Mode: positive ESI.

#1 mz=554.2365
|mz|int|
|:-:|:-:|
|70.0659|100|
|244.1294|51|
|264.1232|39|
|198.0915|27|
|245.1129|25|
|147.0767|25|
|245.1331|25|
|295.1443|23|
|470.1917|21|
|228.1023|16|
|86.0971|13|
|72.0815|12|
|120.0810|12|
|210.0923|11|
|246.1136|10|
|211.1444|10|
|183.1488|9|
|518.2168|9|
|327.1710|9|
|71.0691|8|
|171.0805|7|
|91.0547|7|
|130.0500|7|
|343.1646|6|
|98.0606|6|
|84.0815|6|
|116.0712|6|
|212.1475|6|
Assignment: Best ion formula, uncertain: C25H36N3O11+. This scan alone may not settle the call. (p = 0.50). tR 186 s.
Peak formulas, by exact mass: 70.0659 C4H8N+; 72.0815 C4H10N+; 84.0815 C5H10N+; 86.0971 C5H12N+; 91.0547 C7H7+; 98.0606 C5H8NO+; 116.0712 C5H10NO2+; 120.0810 C8H10N+; 130.0500 C5H8NO3+; 147.0767 C5H11N2O3+; 171.0805 C12H11O+; 183.1488 C10H19N2O+; 198.0915 C13H12NO+; 210.0923 C14H12NO+; 211.1444 C11H19N2O2+; 228.1023 C14H14NO2+; 244.1294 C10H18N3O4+; 245.1129 C10H17N2O5+; 264.1232 C14H18NO4+; 295.1443 C18H19N2O2+; 327.1710 C19H23N2O3+; 470.1917 C24H28N3O7+ loss of CH8O4

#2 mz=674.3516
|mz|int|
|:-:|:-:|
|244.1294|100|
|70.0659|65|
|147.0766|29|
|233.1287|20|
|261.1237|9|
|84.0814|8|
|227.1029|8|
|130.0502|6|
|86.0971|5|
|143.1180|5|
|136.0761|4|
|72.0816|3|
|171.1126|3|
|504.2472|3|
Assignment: Tentatively CC(N)C(=O)NC(C(=O)N1CCCC1C(=O)NC(Cc1ccc(O)cc1)C(=O)N1CCCC1C(=O)NC(CCC(N)=O)C(=O)O)C(C)C or a related isomer (C32H47N7O9, [M+H]+). Likely class: Carboxylic acids and derivatives. (p = 0.56). tR 186 s.
Possible structures for C32H47N7O9 [M+H]+ (probability): CC(N)C(=O)NC(C(=O)N1CCCC1C(=O)NC(Cc1ccc(O)cc1)C(=O)N1CCCC1C(=O)NC(CCC(N)=O)C(=O)O)C(C)C, p=0.56; none of these, p=0.44
Peak formulas, by exact mass: 70.0659 C4H8N+; 84.0814 C5H10N+; 86.0971 C5H12N+; 130.0502 C5H8NO3+; 136.0761 C8H10NO+; 143.1180 C7H15N2O+; 147.0766 C5H11N2O3+; 227.1029 C10H15N2O4+; 233.1287 C13H17N2O2+; 244.1294 C10H18N3O4+; 261.1237 C14H17N2O3+

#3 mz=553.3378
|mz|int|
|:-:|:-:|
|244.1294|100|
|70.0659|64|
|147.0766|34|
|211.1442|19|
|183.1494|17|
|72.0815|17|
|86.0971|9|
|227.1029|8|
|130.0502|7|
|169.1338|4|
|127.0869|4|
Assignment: Tentatively CC(C)CC(N)C(=O)N1CCCC1C(=O)NC(C(=O)N1CCCC1C(=O)NC(CCC(N)=O)C(=O)O)C(C)C or a related isomer (C26H44N6O7, [M+H]+). (p = 0.55). tR 187 s.
Possible structures for C26H44N6O7 [M+H]+ (probability): CC(C)CC(N)C(=O)N1CCCC1C(=O)NC(C(=O)N1CCCC1C(=O)NC(CCC(N)=O)C(=O)O)C(C)C, p=0.55; none of these, p=0.45
Peak formulas, by exact mass: 70.0659 C4H8N+; 72.0815 C4H10N+; 86.0971 C5H12N+; 127.0869 C6H11N2O+; 130.0502 C5H8NO3+; 147.0766 C5H11N2O3+; 169.1338 C9H17N2O+; 183.1494 C10H19N2O+; 211.1442 C11H19N2O2+; 227.1029 C10H15N2O4+; 244.1294 C10H18N3O4+

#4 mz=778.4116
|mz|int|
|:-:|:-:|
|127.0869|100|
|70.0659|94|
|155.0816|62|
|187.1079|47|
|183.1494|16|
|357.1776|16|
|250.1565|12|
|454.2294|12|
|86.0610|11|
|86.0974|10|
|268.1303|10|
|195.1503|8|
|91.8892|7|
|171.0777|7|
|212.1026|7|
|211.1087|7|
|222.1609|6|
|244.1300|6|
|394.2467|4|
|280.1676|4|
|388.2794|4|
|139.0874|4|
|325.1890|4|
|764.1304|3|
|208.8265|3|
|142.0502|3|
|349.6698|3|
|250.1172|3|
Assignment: Likely formula C35H55N9O11 ([M+H]+, ion C35H56N9O11+). Likely class: Polypeptides. (p = 0.88). tR 189 s.
Possible structures for C35H55N9O11 [M+H]+ (probability): CC(C)CC(NC(=O)C1CCCN1C(=O)CN)C(=O)NCC(=O)N1CCCC1C(=O)N1CC(O)CC1C(=O)NCC(=O)N1CCCC1C(=O)NC(C)C(=O)O (in silico), p=0.11; none of these, p=0.89
Peak formulas, by exact mass: 70.0659 C4H8N+; 86.0610 C4H8NO+; 86.0974 C5H12N+; 127.0869 C6H11N2O+; 155.0816 C7H11N2O2+; 171.0777 C7H11N2O3+; 183.1494 C10H19N2O+; 187.1079 C8H15N2O3+; 195.1503 C11H19N2O+; 211.1087 C10H15N2O3+; 212.1026 C9H14N3O3+; 222.1609 C12H20N3O+; 244.1300 C10H18N3O4+; 250.1565 C13H20N3O2+

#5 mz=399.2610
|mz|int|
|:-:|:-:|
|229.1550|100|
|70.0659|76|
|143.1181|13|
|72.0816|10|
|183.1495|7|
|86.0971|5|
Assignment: Tentatively CCC(C)C(NC(=O)C1CCCN1C(=O)C(NC(=O)C(C)N)C(C)C)C(=O)O or a related isomer (C19H34N4O5, [M+H]+). (p = 0.52). tR 190 s.
Possible structures for C19H34N4O5 [M+H]+ (probability): CCC(C)C(NC(=O)C1CCCN1C(=O)C(NC(=O)C(C)N)C(C)C)C(=O)O, p=0.36; CC(C)CC(NC(=O)C1CCCN1C(=O)C(NC(=O)C(C)N)C(C)C)C(=O)O (in silico), p=0.03; none of these, p=0.61
Peak formulas, by exact mass: 70.0659 C4H8N+; 72.0816 C4H10N+; 86.0971 C5H12N+; 143.1181 C7H15N2O+; 183.1495 C10H19N2O+; 229.1550 C11H21N2O3+

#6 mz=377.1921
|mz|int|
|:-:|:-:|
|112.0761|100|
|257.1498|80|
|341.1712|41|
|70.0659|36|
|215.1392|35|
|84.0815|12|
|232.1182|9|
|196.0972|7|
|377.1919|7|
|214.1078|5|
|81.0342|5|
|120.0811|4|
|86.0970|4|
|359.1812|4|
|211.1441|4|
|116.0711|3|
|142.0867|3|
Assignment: Best ion formula, uncertain: C16H29N2O8+. The call may need more than this one scan. (p = 0.52). tR 190 s.
Peak formulas, by exact mass: 70.0659 C4H8N+; 81.0342 C5H5O+; 84.0815 C5H10N+; 86.0970 C5H12N+; 112.0761 C6H10NO+; 120.0811 C8H10N+; 196.0972 C10H14NO3+; 214.1078 C10H16NO4+; 215.1392 C10H19N2O3+; 232.1182 C10H18NO5+; 257.1498 C12H21N2O4+; 341.1712 C16H25N2O6+ loss of 2 H2O; 377.1919 C16H29N2O8+ (precursor)

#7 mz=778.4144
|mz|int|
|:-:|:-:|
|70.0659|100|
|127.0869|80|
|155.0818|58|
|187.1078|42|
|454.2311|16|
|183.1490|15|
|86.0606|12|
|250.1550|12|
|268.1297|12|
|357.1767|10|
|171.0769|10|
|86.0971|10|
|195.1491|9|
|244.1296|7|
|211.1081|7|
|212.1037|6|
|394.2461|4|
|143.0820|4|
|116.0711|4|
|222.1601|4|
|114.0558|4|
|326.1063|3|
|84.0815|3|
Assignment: Likely formula C35H55N9O11 ([M+H]+, ion C35H56N9O11+). Likely class: Polypeptides. (p = 0.88). tR 190 s.
Possible structures for C35H55N9O11 [M+H]+ (probability): CC(C)CC(NC(=O)C1CCCN1C(=O)CN)C(=O)NCC(=O)N1CCCC1C(=O)N1CC(O)CC1C(=O)NCC(=O)N1CCCC1C(=O)NC(C)C(=O)O (in silico), p=0.11; none of these, p=0.89
Peak formulas, by exact mass: 70.0659 C4H8N+; 86.0606 C4H8NO+; 86.0971 C5H12N+; 116.0711 C5H10NO2+; 127.0869 C6H11N2O+; 143.0820 C6H11N2O2+; 155.0818 C7H11N2O2+; 171.0769 C7H11N2O3+; 183.1490 C10H19N2O+; 187.1078 C8H15N2O3+; 195.1491 C11H19N2O+; 211.1081 C10H15N2O3+; 212.1037 C9H14N3O3+; 244.1296 C10H18N3O4+; 250.1550 C13H20N3O2+; 268.1297 C12H18N3O4+

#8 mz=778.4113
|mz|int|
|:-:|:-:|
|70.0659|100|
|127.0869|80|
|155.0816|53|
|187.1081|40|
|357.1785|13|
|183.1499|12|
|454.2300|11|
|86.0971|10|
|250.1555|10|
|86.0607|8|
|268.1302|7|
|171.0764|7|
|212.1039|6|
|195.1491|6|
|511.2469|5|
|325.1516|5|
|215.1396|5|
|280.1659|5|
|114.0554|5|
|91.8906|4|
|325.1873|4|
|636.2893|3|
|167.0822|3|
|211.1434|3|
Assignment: Likely formula C35H55N9O11 ([M+H]+, ion C35H56N9O11+). Likely class: Polypeptides. (p = 0.88). tR 191 s.
Possible structures for C35H55N9O11 [M+H]+ (probability): CC(C)CC(NC(=O)C1CCCN1C(=O)CN)C(=O)NCC(=O)N1CCCC1C(=O)N1CC(O)CC1C(=O)NCC(=O)N1CCCC1C(=O)NC(C)C(=O)O (in silico), p=0.11; none of these, p=0.89
Peak formulas, by exact mass: 70.0659 C4H8N+; 86.0607 C4H8NO+; 86.0971 C5H12N+; 114.0554 C5H8NO2+; 127.0869 C6H11N2O+; 155.0816 C7H11N2O2+; 171.0764 C7H11N2O3+; 183.1499 C10H19N2O+; 187.1081 C8H15N2O3+; 195.1491 C11H19N2O+; 212.1039 C9H14N3O3+; 215.1396 C10H19N2O3+; 250.1555 C13H20N3O2+; 280.1659 C14H22N3O3+

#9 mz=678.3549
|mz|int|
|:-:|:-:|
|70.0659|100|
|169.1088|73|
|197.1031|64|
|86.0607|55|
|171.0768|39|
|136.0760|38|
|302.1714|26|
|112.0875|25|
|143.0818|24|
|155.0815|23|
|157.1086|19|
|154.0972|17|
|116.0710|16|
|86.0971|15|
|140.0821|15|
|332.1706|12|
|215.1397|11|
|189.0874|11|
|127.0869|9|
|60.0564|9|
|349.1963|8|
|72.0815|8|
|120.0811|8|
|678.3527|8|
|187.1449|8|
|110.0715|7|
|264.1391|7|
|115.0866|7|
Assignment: Best ion formula, uncertain: C30H48N9O9+. (p = 0.69). tR 191 s.
Possible structures for C30H47N9O9 [M+H]+ (probability): CC(C)CC(NC(=O)CNC(=O)C1CC(O)CN1C(=O)C(Cc1ccc(O)cc1)NC(=O)CNC(=O)C(N)CCCNC(=N)N)C(=O)O (in silico), p=0.11; none of these, p=0.89
Peak formulas, by exact mass: 70.0659 C4H8N+; 72.0815 C4H10N+; 86.0607 C4H8NO+; 86.0971 C5H12N+; 110.0715 C5H8N3+; 112.0875 C5H10N3+; 115.0866 C5H11N2O+; 116.0710 C5H10NO2+; 120.0811 C8H10N+; 127.0869 C6H11N2O+; 136.0760 C8H10NO+; 140.0821 C6H10N3O+; 143.0818 C6H11N2O2+; 154.0972 C7H12N3O+; 155.0815 C7H11N2O2+; 157.1086 C6H13N4O+; 169.1088 C7H13N4O+; 171.0768 C7H11N2O3+; 187.1449 C9H19N2O2+; 189.0874 C7H13N2O4+; 215.1397 C10H19N2O3+; 264.1391 C18H18NO+; 302.1714 C13H24N3O5+; 332.1706 C15H26NO7+; 678.3527 C30H48N9O9+ (precursor)

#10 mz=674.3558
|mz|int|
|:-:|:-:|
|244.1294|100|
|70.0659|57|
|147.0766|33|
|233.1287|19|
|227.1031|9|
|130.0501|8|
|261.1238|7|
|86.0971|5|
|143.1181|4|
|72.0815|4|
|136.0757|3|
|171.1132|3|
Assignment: Fragments with one fitting formula: 147.0766 C5H11N2O3+, 130.0501 C5H8NO3+. tR 192 s.

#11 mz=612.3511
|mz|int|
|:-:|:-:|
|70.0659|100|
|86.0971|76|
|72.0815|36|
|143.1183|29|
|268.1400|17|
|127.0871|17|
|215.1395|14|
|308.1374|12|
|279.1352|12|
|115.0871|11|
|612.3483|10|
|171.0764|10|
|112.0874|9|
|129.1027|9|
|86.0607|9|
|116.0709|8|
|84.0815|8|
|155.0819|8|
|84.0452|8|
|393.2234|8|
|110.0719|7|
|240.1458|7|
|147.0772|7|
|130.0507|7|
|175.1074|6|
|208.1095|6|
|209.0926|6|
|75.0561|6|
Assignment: Fragments with one fitting formula: 171.0764 C7H11N2O3+, 155.0819 C7H11N2O2+, 147.0772 C5H11N2O3+, 143.1183 C7H15N2O+, 130.0507 C5H8NO3+, 129.1027 C6H13N2O+, 127.0871 C6H11N2O+, 116.0709 C5H10NO2+, 115.0871 C5H11N2O+, 112.0874 C5H10N3+, 110.0719 C5H8N3+, 86.0971 C5H12N+, 86.0607 C4H8NO+, 84.0815 C5H10N+. Possible markers: 86.0971 (leucine or isoleucine immonium). tR 193 s.

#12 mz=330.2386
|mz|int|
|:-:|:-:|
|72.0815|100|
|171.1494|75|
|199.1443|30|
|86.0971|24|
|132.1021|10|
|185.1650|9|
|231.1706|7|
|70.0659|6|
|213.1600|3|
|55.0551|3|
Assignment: Likely formula C16H31N3O4 ([M+H]+, ion C16H32N3O4+). (p = 0.99). tR 193 s.
Possible structures for C16H31N3O4 [M+H]+ (probability): Val-Val-Leu, CC(C)CC(NC(=O)C(NC(=O)C(N)C(C)C)C(C)C)C(=O)O, p=0.29; Val-Val-Ile, CCC(C)C(NC(=O)C(NC(=O)C(N)C(C)C)C(C)C)C(=O)O, p=0.18; none of these, p=0.53
Peak formulas, by exact mass: 70.0659 C4H8N+; 72.0815 C4H10N+; 86.0971 C5H12N+; 132.1021 C6H14NO2+; 171.1494 C9H19N2O+; 185.1650 C10H21N2O+; 199.1443 C10H19N2O2+; 231.1706 C11H23N2O3+ loss of C5H9NO

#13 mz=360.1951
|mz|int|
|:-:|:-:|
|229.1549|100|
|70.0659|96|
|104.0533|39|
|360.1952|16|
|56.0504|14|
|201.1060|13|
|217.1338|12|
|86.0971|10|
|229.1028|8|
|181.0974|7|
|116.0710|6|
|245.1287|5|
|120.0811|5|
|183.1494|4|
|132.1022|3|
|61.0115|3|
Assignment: Likely formula C16H29N3O4S ([M+H]+, ion C16H30N3O4S+). Likely class: Carboxylic acids and derivatives. (p = 0.90). tR 193 s.
Possible structures for C16H29N3O4S [M+H]+ (probability): Met-Pro-Leu, CSCCC(N)C(=O)N1CCCC1C(=O)NC(CC(C)C)C(=O)O, p=0.20; Met-Pro-Ile, CCC(C)C(NC(=O)C1CCCN1C(=O)C(N)CCSC)C(=O)O, p=0.17; none of these, p=0.63
Peak formulas, by exact mass: 56.0504 C3H6N+; 70.0659 C4H8N+; 86.0971 C5H12N+; 104.0533 C4H10NS+; 116.0710 C5H10NO2+; 120.0811 C8H10N+; 181.0974 C9H13N2O2+; 201.1060 C9H17N2OS+; 217.1338 C13H17N2O+; 229.1549 C11H21N2O3+; 245.1287 C14H17N2O2+; 360.1952 C16H30N3O4S+ (precursor)

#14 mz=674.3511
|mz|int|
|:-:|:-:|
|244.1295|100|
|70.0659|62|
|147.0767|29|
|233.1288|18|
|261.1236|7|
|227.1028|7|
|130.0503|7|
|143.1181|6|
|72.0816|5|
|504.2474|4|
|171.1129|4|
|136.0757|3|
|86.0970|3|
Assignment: Tentatively CC(N)C(=O)NC(C(=O)N1CCCC1C(=O)NC(Cc1ccc(O)cc1)C(=O)N1CCCC1C(=O)NC(CCC(N)=O)C(=O)O)C(C)C or a related isomer (C32H47N7O9, [M+H]+). Likely class: Carboxylic acids and derivatives. (p = 0.56). tR 193 s.
Possible structures for C32H47N7O9 [M+H]+ (probability): CC(N)C(=O)NC(C(=O)N1CCCC1C(=O)NC(Cc1ccc(O)cc1)C(=O)N1CCCC1C(=O)NC(CCC(N)=O)C(=O)O)C(C)C, p=0.56; none of these, p=0.44
Peak formulas, by exact mass: 70.0659 C4H8N+; 72.0816 C4H10N+; 130.0503 C5H8NO3+; 143.1181 C7H15N2O+; 147.0767 C5H11N2O3+; 227.1028 C10H15N2O4+; 233.1288 C13H17N2O2+; 244.1295 C10H18N3O4+; 261.1236 C14H17N2O3+; 504.2474 C24H34N5O7+

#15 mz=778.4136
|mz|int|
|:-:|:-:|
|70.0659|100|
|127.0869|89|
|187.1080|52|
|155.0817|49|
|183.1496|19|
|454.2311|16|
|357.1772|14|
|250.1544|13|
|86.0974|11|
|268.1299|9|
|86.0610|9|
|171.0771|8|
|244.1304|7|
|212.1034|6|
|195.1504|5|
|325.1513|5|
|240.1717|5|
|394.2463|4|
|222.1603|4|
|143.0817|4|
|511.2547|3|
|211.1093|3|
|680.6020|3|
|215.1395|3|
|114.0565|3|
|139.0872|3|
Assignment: Likely formula C35H55N9O11 ([M+H]+, ion C35H56N9O11+). Likely class: Polypeptides. (p = 0.89). tR 196 s.
Possible structures for C35H55N9O11 [M+H]+ (probability): CC(C)CC(NC(=O)C1CCCN1C(=O)CN)C(=O)NCC(=O)N1CCCC1C(=O)N1CC(O)CC1C(=O)NCC(=O)N1CCCC1C(=O)NC(C)C(=O)O (in silico), p=0.11; none of these, p=0.89
Peak formulas, by exact mass: 70.0659 C4H8N+; 86.0610 C4H8NO+; 86.0974 C5H12N+; 127.0869 C6H11N2O+; 155.0817 C7H11N2O2+; 171.0771 C7H11N2O3+; 183.1496 C10H19N2O+; 187.1080 C8H15N2O3+; 195.1504 C11H19N2O+; 212.1034 C9H14N3O3+; 240.1717 C12H22N3O2+; 250.1544 C11H18N6O+•; 268.1299 C12H18N3O4+; 325.1513 C14H21N4O5+

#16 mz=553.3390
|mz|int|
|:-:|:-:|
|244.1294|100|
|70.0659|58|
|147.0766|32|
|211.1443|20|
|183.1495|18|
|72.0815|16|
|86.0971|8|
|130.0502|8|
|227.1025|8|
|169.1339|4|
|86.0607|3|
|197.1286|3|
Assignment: Fragments with one fitting formula: 147.0766 C5H11N2O3+, 130.0502 C5H8NO3+, 86.0971 C5H12N+. tR 197 s.

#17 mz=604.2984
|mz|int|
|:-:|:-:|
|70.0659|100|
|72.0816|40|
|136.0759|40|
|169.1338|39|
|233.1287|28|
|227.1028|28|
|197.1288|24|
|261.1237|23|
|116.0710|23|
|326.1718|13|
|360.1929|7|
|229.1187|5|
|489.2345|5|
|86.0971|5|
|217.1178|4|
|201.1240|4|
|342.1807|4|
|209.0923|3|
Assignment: [M+H]+ of C29H41N5O9; probably beta-casochemotide-1, CC(C)C(NC(=O)C1CCCN1C(=O)C(N)Cc1ccc(O)cc1)C(=O)NC(CCC(=O)O)C(=O)N1CCCC1C(=O)O or a near isomer. Likely class: Polypeptides. (p = 0.77). tR 198 s.
Possible structures for C29H41N5O9 [M+H]+ (probability): beta-casochemotide-1, CC(C)C(NC(=O)C1CCCN1C(=O)C(N)Cc1ccc(O)cc1)C(=O)NC(CCC(=O)O)C(=O)N1CCCC1C(=O)O, p=0.77; none of these, p=0.23
Peak formulas, by exact mass: 70.0659 C4H8N+; 72.0816 C4H10N+; 86.0971 C5H12N+; 116.0710 C5H10NO2+; 136.0759 C8H10NO+; 169.1338 C9H17N2O+; 197.1288 C10H17N2O2+; 227.1028 C10H15N2O4+; 229.1187 C10H17N2O4+; 233.1287 C13H17N2O2+; 261.1237 C14H17N2O3+; 326.1718 C15H24N3O5+; 360.1929 C19H26N3O4+; 489.2345 C24H33N4O7+

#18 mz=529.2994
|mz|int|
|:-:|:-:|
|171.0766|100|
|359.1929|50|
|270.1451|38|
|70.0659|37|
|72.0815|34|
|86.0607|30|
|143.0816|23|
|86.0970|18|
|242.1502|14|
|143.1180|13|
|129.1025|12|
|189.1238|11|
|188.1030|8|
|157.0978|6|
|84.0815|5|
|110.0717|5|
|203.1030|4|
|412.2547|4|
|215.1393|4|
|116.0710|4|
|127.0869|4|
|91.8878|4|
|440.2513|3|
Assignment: Likely formula C23H40N6O8 ([M+H]+, ion C23H41N6O8+). Likely class: Carboxylic acids and derivatives. (p = 0.90). tR 198 s.
Peak formulas, by exact mass: 70.0659 C4H8N+; 72.0815 C4H10N+; 84.0815 C5H10N+; 86.0607 C4H8NO+; 86.0970 C5H12N+; 110.0717 C5H8N3+; 116.0710 C5H10NO2+; 129.1025 C6H13N2O+; 143.0816 C6H11N2O2+; 143.1180 C7H15N2O+; 157.0978 C7H13N2O2+; 171.0766 C7H11N2O3+; 188.1030 C7H14N3O3+; 189.1238 C8H17N2O3+; 203.1030 C8H15N2O4+; 215.1393 C10H19N2O3+; 242.1502 C11H20N3O3+; 270.1451 C12H20N3O4+; 359.1929 C15H27N4O6+

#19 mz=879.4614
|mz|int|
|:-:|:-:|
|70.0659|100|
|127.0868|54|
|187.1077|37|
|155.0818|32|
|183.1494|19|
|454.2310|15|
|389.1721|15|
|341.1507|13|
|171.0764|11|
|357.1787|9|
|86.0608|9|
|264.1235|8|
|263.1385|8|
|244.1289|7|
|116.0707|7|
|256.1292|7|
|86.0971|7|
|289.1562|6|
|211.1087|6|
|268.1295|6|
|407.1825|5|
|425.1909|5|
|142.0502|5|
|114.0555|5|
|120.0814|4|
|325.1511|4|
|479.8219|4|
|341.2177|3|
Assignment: Best ion formula, uncertain: C39H63N10O13+. (p = 0.66). tR 199 s.
Peak formulas, by exact mass: 70.0659 C4H8N+; 86.0608 C4H8NO+; 86.0971 C5H12N+; 114.0555 C5H8NO2+; 116.0707 C5H10NO2+; 120.0814 C8H10N+; 127.0868 C6H11N2O+; 142.0502 C6H8NO3+; 155.0818 C7H11N2O2+; 171.0764 C7H11N2O3+; 183.1494 C10H19N2O+; 187.1077 C8H15N2O3+; 211.1087 C10H15N2O3+; 244.1289 C10H18N3O4+; 256.1292 C11H18N3O4+; 264.1235 C14H18NO4+; 268.1295 C12H18N3O4+; 289.1562 C16H21N2O3+

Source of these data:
Organism: Bacteroides vulgatus
Instrument: Q Exactive
Study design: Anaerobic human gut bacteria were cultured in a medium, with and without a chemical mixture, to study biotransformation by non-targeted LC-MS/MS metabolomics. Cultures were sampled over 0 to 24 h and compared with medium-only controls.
Sample: method: C18 reverse phase, positive ESI, Q Exactive; strain: ATCC 8482; treatment: chemical mixture added; extract: methanol-water 4:1; time: 24 h
Dataset: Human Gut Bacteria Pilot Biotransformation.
Keywords: biotransformation, hamburger
